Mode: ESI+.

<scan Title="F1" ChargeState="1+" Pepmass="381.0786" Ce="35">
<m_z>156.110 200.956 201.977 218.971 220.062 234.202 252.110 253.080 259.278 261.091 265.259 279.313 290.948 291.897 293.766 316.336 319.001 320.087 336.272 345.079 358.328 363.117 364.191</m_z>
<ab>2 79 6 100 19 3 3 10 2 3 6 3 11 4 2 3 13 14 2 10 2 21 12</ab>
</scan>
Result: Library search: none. Candidate ion formulas, none certain: C13H21N2O7S2+ (52% of fragment height). Retention time: 14.4 min.

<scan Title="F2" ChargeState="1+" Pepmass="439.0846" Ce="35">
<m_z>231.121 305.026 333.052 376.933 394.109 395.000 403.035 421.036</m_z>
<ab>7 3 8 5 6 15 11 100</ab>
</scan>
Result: Reads as inorganic or metal-containing ion. A better scan would help confirm this. Retention time: 14.7 min.

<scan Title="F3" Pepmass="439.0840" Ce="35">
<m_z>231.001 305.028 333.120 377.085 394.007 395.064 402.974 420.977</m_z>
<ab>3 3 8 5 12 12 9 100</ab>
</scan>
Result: Reads as inorganic or metal-containing ion. Retention time: 14.8 min.

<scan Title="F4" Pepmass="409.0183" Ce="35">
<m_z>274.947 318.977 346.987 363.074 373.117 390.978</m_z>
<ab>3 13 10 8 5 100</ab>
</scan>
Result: Reads as inorganic or metal-containing ion. The spectrum may be mixed. Retention time: 14.9 min.

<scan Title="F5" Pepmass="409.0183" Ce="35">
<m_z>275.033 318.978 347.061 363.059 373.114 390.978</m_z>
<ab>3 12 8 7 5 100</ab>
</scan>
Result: Reads as inorganic or metal-containing ion. The spectrum may be mixed. Retention time: 15.0 min.

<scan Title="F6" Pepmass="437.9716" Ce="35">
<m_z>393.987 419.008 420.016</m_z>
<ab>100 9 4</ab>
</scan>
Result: Reads as inorganic or metal-containing ion. A better scan would help confirm this. Retention time: 15.1 min.

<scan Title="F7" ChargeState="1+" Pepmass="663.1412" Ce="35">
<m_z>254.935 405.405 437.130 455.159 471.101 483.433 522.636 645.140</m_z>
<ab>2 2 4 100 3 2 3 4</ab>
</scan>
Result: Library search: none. Candidate ion formulas, none certain: C23H33N2NaO17P+ (68% of fragment height). Retention time: 15.2 min.

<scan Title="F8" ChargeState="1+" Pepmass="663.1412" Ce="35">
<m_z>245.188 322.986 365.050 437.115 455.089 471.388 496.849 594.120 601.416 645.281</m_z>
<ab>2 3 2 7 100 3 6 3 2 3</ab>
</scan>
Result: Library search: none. Candidate ion formulas, none certain: C23H33N2NaO17P+ (72% of fragment height). Retention time: 15.2 min.

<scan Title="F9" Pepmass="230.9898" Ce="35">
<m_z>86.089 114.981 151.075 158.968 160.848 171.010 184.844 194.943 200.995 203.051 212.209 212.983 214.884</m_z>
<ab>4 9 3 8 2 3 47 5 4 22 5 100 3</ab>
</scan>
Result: Reads as inorganic or metal-containing ion. Retention time: 15.8 min.

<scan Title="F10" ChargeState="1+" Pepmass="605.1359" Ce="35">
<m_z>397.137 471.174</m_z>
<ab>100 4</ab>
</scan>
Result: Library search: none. Formula: undetermined. Retention time: 16.1 min.

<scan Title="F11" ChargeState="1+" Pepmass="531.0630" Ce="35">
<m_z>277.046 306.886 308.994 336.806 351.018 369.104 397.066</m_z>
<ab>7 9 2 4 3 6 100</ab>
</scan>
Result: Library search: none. Candidate ion formulas, none certain: C15H26NaO15P2+ (92% of fragment height). Retention time: 16.2 min.

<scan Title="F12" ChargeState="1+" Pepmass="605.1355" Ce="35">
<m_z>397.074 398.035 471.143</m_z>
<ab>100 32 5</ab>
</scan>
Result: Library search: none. Candidate ion formulas, none certain: C21H31N2NaO15P+ (95% of fragment height). Retention time: 16.3 min.

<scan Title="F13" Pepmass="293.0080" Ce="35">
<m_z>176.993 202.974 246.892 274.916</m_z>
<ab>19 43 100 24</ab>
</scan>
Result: Reads as inorganic or metal-containing ion. Retention time: 16.5 min.

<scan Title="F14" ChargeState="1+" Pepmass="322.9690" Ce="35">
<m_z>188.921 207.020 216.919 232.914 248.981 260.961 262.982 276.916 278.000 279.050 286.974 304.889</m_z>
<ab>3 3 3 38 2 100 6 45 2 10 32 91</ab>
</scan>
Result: Reads as inorganic or metal-containing ion. Retention time: 16.5 min.

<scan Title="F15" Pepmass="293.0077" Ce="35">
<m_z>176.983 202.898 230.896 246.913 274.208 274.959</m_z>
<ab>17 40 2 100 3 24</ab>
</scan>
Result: Reads as inorganic or metal-containing ion. Retention time: 16.6 min.

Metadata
Listed for the study as a whole: Petroselinum crispum, blank sample
MS platform: LTQ-FT (Thermo Fisher Scientific)
This injection: cultivar: Paramount; tissue: shoot; organism: Petroselinum crispum
Project: LC-MS analysis of parsley
